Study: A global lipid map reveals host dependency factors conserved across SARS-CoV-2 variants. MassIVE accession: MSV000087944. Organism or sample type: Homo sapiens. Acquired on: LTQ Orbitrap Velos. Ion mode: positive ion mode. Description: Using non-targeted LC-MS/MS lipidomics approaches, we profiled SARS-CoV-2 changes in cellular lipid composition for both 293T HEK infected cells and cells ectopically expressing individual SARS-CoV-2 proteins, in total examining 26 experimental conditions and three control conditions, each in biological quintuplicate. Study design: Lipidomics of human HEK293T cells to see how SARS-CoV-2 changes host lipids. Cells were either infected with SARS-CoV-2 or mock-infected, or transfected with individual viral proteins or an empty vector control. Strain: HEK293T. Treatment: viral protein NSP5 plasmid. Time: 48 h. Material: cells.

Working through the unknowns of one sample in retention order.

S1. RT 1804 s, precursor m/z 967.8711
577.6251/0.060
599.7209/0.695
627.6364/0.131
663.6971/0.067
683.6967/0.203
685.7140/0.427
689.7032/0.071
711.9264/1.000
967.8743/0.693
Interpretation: Composition C61H116NaO6+; not identified further. This ion alone may not settle the call.

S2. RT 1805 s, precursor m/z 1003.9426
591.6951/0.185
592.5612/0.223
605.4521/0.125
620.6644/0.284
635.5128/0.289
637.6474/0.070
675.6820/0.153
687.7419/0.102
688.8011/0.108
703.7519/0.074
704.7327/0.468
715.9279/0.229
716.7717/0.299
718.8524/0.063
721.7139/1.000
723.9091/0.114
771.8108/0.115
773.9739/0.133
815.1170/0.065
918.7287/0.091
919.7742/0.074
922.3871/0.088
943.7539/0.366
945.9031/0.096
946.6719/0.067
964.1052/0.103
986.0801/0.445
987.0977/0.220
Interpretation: Ion formula probably C63H123N2O6+. This ion alone may not settle the call.

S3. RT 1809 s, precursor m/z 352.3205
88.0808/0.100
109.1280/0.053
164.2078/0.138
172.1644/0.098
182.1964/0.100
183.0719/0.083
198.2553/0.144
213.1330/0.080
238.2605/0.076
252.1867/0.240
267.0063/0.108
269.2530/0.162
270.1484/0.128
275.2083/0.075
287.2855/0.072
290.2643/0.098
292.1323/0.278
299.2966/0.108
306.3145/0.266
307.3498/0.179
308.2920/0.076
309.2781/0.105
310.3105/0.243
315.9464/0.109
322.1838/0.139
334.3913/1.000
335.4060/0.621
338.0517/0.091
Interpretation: Ion formula probably C20H43NNaO2+. This ion alone may not settle the call. Much of the strong signal is not assigned to this ion.

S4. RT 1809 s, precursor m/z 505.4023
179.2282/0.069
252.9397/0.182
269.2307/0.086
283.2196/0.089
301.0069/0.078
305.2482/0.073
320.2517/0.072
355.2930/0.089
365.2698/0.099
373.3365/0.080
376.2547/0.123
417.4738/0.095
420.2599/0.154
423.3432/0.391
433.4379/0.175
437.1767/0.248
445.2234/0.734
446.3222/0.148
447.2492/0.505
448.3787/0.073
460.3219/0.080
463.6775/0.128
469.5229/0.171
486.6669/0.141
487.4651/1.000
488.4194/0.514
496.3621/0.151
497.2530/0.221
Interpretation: Ion formula probably C30H53N2O4+. This scan alone may not settle the call. Much of the strong signal is not assigned to this ion.

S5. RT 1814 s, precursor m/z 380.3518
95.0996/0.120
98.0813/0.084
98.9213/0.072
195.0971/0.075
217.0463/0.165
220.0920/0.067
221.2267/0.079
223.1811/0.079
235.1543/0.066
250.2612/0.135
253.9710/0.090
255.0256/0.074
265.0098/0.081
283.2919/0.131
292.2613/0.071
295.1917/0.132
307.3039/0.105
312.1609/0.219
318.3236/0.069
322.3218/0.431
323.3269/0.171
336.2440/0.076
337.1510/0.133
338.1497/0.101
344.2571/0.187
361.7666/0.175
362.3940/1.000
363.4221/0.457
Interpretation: Composition C22H47NNaO2+; not identified further. This ion alone may not settle the call. Much of the strong signal is not assigned to this ion.

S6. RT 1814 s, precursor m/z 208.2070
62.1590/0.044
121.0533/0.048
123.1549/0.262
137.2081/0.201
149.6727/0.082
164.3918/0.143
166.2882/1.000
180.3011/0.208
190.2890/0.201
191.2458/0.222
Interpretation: Ion formula probably C14H26N+. Much of the strong signal is not assigned to this ion.

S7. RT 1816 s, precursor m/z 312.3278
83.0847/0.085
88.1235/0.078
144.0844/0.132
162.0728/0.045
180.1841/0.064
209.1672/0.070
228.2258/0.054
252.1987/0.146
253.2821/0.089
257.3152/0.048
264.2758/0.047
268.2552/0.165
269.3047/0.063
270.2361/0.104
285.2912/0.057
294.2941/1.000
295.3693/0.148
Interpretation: Ion formula probably C20H42NO+. Confidence 0.79.

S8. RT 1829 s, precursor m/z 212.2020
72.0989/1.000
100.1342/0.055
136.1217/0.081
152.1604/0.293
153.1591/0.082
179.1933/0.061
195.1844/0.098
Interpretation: Ion formula probably C13H26NO+. Much of the strong signal is not assigned to this ion.

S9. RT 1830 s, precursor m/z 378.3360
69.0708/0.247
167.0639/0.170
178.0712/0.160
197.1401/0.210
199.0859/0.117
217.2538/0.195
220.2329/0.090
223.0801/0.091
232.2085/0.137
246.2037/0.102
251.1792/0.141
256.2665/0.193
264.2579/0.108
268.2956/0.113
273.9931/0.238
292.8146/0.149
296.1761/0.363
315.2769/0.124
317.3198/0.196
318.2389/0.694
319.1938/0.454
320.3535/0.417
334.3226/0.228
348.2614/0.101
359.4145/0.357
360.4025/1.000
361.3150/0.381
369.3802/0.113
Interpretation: Composition C22H45NNaO2+; not identified further. This ion alone may not settle the call. Much of the strong signal is not assigned to this ion.

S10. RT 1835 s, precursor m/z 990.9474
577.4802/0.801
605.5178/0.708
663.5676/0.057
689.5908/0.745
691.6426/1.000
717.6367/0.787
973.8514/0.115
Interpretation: Ion formula probably C63H124NO6+. Much of the strong signal is not assigned to this ion.

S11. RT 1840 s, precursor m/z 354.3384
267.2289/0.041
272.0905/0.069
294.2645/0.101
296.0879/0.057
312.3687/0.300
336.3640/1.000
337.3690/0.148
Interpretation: Ion formula probably C22H44NO2+. This scan alone may not settle the call. Much of the strong signal is not assigned to this ion.

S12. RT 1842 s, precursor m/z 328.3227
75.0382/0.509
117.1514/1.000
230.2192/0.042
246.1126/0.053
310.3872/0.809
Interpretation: Composition C20H42NO2+; not identified further. Much of the strong signal is not assigned to this ion.

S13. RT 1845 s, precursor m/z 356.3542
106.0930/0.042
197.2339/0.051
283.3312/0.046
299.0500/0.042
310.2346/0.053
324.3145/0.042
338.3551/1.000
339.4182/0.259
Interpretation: Composition C22H46NO2+; not identified further. This scan alone may not settle the call. Much of the strong signal is not assigned to this ion.

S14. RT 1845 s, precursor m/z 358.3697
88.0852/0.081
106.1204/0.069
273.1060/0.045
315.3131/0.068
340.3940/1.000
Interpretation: Ion formula probably C22H48NO2+.

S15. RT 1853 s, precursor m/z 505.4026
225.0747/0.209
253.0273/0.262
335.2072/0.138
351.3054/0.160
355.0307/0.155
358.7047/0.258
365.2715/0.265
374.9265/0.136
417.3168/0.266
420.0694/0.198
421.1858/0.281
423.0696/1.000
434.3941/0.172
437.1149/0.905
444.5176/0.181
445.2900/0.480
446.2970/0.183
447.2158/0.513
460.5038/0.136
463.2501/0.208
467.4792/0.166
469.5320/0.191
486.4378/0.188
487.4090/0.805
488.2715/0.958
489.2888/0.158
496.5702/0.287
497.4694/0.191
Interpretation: Ion formula probably C30H53N2O4+. This scan alone may not settle the call. Much of the strong signal is not assigned to this ion.

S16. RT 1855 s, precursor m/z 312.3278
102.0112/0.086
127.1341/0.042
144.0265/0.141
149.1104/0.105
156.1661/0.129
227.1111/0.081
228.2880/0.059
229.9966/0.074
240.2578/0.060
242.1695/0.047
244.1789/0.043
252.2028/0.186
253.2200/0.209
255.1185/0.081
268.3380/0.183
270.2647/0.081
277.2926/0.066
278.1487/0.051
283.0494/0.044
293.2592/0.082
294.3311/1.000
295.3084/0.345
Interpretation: Composition C20H42NO+; not identified further. This scan alone may not settle the call. Much of the strong signal is not assigned to this ion.

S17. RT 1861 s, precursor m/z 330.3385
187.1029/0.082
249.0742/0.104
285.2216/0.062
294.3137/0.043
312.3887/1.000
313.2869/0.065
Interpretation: Ion formula probably C20H44NO2+. Much of the strong signal is not assigned to this ion.

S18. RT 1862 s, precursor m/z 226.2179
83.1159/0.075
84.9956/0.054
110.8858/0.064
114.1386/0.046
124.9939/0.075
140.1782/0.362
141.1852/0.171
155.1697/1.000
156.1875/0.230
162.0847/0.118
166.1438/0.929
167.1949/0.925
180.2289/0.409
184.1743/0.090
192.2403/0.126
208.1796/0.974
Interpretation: Ion formula probably C14H28NO+. This scan alone may not settle the call. Much of the strong signal is not assigned to this ion.

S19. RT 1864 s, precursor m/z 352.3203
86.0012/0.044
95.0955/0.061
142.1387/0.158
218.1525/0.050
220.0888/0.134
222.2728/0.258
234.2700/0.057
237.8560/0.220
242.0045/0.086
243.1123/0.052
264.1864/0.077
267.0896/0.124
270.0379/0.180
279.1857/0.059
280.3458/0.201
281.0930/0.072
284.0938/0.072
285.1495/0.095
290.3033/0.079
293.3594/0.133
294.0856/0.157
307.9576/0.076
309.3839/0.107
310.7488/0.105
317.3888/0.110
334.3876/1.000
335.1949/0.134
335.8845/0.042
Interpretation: Ion formula probably C20H43NNaO2+. This ion alone may not settle the call. Much of the strong signal is not assigned to this ion.
